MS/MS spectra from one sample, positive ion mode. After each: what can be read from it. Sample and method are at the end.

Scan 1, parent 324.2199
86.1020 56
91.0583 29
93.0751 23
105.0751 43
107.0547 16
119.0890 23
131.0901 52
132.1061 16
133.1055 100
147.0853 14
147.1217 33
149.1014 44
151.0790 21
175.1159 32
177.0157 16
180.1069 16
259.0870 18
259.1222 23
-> Best ion formula, uncertain: C18H30NO4+. Some main peaks are unassigned, so the spectrum may be mixed. Eluted at 3.9 min.

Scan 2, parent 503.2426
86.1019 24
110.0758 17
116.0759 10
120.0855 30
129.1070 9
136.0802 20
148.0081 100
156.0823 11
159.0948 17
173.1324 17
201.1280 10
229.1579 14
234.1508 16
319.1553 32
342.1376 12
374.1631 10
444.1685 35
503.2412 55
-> Likely formula C21H40N2O8S ([M+Na]+, ion C21H40N2NaO8S+). Likely class: Fatty Acyls. A better scan would help confirm this. Confidence 0.86. Eluted at 3.8 min.
Assigned peaks: 120.0855 C5H14NS+; 136.0802 C5H14NOS+; 148.0081 C4H6NO3S+; 159.0948 C7H15N2S+; 234.1508 C14H20NO2+; 342.1376 C14H25NNaO5S+ (C7H15NO3 lost); 444.1685 C18H31NNaO8S+ (C3H9N lost); 503.2412 C21H40N2NaO8S+ (precursor)
Structure candidates for C21H40N2O8S [M+Na]+, most likely first: C[N+](C)(C)CC(CC(=O)[O-])OC(=O)CCCCCCCCCCC(=O)NCCS(=O)(=O)O (in silico): 18%; none of these: 82%

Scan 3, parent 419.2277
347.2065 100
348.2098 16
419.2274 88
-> Likely formula C18H36O9 ([M+Na]+, ion C18H36NaO9+). Likely class: Carboxylic acids and derivatives. Confidence 0.89. Eluted at 4.0 min.
Structure candidates for C18H36O9 [M+Na]+, most likely first: CCCOCCOCCOCCOCCOCCOCCOCCC(=O)O: 6%; O=C(O)CCOCCCOCCCOCCCOCCCOCC(O)CO (in silico): 4%; CC(C)OCCOCCOCCOCCOCCOCCOCCC(=O)O: 4%; COCCOCCOCCOCCOCCCOCCCOCCC(=O)O (in silico): 3%; none of these: 83%

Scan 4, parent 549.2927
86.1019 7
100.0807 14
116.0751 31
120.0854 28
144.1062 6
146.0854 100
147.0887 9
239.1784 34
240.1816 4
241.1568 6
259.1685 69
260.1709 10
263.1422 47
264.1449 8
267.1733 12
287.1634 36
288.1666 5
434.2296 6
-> Best ion formula, uncertain: C27H41N4O8+. Confidence 0.63. Eluted at 3.7 min.
Assigned peaks: 239.1784 C13H23N2O2+; 241.1568 C12H21N2O3+; 267.1733 C14H23N2O3+; 434.2296 C22H32N3O6+ (C5H9NO2 lost)

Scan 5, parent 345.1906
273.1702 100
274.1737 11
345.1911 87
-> Best ion formula, uncertain: C21H29O2S+. A better scan would help confirm this. Confidence 0.70. Eluted at 4.0 min.
Assigned peaks: 273.1702 C18H25S+ (C3H4O2 lost); 345.1911 C21H29O2S+ (precursor)
Structure candidates for C21H28O2S [M+H]+, most likely first: CC(=O)C1CCC2C3CC4SCC5(CCC(=O)C=C45)C3CCC12C: 25%; CC(=O)C1CCC2C3CC4=C5CC(=O)CCC5(CS4)C3CCC12C: 5%; none of these: 70%

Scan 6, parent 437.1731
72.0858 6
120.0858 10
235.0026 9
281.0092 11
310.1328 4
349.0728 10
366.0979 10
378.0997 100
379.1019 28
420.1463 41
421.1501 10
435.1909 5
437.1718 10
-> Neutral losses: NH3 to 420.1463, C3H9N to 378.0997. Tentative formulas, best first: C16H29N4O8S+ (75% of fragment height). Eluted at 4.0 min.

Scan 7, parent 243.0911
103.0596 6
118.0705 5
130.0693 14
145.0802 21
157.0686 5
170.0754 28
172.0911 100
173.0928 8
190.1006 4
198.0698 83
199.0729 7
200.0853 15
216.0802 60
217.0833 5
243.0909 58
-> Best ion formula, uncertain: C12H11N4O2+. A better scan would help confirm this. Some main peaks are unassigned, so the spectrum may be mixed. Eluted at 3.8 min.

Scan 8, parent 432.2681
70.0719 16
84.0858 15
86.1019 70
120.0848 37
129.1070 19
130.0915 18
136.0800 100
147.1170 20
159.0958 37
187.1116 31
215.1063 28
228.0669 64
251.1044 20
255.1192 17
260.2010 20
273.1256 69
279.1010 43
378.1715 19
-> No annotation. Eluted at 3.7 min.

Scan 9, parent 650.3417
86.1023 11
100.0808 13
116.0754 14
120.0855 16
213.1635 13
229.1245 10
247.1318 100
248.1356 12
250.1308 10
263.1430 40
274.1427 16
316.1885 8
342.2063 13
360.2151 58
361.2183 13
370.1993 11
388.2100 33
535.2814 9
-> Likely formula C31H47N5O10 ([M+H]+, ion C31H48N5O10+). Likely class: Carboxylic acids and derivatives. Confidence 0.80. Eluted at 3.8 min.
Assigned peaks: 213.1635 C16H21+; 229.1245 C15H17O2+; 247.1318 C10H19N2O5+; 274.1427 C11H20N3O5+; 316.1885 C14H26N3O5+; 360.2151 C16H30N3O6+; 370.1993 C17H28N3O6+; 388.2100 C17H30N3O7+; 535.2814 C26H39N4O8+ (C5H9NO2 lost)

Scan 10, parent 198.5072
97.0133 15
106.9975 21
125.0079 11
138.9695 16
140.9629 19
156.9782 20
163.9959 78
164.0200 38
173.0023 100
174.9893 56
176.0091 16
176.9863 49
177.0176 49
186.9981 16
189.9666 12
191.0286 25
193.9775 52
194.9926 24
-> Reads as inorganic or metal-containing ion. A better scan would help confirm this. Confidence 0.69. Eluted at 3.9 min.

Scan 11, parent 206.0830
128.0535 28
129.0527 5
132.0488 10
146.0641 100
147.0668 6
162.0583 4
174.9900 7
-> Best ion formula, uncertain: C11H12NO3+. Some main peaks are unassigned, so the spectrum may be mixed. Eluted at 3.7 min.

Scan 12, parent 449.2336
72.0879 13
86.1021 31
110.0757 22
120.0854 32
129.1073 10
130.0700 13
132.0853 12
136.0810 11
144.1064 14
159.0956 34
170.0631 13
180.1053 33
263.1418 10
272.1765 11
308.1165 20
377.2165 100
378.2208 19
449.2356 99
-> No confident match or formula. Eluted at 3.8 min.

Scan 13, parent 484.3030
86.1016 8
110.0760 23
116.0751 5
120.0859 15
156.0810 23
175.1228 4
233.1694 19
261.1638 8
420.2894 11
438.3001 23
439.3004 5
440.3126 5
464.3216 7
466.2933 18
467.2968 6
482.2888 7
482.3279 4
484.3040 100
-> Neutral losses: H2O to 466.2933, CO2 to 440.3126, CH2O2 to 438.3001, CH2O2 + H2O to 420.2894. Eluted at 4.0 min.

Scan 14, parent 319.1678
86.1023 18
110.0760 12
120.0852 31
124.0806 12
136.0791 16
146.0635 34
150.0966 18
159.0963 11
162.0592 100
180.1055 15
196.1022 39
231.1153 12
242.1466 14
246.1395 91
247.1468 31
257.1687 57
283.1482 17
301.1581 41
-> Best ion formula, uncertain: C17H23N2O4+. A better scan would help confirm this. Some main peaks are unassigned, so the spectrum may be mixed. Eluted at 3.7 min.

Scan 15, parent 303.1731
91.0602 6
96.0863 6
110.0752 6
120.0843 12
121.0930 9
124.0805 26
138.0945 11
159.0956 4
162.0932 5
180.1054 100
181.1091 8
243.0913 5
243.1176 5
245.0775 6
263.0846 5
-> Best ion formula, uncertain: C17H23N2O3+. A better scan would help confirm this. Some main peaks are unassigned, so the spectrum may be mixed. Eluted at 3.8 min.

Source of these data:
Organism: Mus musculus
Instrument: impact
Study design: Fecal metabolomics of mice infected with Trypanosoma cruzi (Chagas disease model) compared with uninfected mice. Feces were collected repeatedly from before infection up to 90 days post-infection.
Sample metadata: time: day 90 post-infection; latitude and longitude as deposited: 32.84 N, 117.26 W; method: LC-MS C18 positive ESI, maXis Impact; extract: 50% methanol; infection phase: post; treatment: Trypanosoma cruzi infection (CL+Luc); material: feces; health: Chagas disease (infected)
